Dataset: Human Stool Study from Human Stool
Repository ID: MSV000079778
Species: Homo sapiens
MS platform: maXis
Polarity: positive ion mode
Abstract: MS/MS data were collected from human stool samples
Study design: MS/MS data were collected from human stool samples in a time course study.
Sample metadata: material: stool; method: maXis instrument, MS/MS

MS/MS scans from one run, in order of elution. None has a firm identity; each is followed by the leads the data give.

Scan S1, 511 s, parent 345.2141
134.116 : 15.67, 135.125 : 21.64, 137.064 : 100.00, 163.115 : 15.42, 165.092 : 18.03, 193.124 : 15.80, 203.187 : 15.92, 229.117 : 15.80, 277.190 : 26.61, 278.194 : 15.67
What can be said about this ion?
No annotation.

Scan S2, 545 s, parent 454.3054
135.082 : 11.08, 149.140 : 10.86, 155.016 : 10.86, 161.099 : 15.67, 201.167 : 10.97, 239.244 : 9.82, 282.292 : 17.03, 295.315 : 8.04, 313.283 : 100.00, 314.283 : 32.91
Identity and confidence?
Low-mass fragments fit 149.140 C5H17N4O+.

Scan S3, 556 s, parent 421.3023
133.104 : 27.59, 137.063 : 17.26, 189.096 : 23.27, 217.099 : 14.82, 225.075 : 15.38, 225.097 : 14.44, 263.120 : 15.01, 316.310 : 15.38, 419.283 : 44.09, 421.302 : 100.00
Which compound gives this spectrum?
Not annotated.

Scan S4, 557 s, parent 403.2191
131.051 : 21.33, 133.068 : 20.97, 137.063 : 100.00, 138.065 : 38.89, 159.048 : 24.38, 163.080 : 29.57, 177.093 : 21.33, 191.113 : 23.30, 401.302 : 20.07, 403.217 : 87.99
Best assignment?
No confident match or formula.

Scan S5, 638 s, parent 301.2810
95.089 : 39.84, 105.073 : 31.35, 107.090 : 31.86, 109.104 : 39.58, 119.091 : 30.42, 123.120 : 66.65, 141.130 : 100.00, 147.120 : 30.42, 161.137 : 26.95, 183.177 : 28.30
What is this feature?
Unassigned.

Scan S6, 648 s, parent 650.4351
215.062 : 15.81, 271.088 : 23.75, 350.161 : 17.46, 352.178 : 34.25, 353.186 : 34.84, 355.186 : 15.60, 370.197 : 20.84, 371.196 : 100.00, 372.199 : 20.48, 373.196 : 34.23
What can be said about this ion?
Formula candidates: C33H65NO9P+ (96% of fragment height).
